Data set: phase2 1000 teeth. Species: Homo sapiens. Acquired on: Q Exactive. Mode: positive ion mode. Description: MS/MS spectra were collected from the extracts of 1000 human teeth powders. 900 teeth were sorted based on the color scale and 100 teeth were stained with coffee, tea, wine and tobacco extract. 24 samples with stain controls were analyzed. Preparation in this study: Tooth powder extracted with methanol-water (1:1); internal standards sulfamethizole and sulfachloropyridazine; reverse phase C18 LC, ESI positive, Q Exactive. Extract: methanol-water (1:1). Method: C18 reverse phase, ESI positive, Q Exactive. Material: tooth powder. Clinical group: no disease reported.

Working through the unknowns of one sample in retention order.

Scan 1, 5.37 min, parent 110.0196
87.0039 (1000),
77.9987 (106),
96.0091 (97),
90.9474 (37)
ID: Reads as magnesium adduct ion (MgC2H4N3O+).

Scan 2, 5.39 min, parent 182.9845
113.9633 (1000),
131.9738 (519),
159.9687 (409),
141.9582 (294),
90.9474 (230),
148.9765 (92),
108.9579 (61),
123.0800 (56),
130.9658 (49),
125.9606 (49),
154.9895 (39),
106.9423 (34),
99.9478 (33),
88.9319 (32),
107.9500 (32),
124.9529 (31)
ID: Reads as iron adduct ion (FeC5H7N2O2+).

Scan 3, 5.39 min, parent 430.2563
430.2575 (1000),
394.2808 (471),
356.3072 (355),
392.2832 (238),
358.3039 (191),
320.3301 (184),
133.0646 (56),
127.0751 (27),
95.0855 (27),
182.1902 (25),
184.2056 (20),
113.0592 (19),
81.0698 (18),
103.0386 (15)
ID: Tentative composition C25H36NO5+. This scan alone may not settle the call. Some main peaks are unassigned, so the spectrum may be mixed.
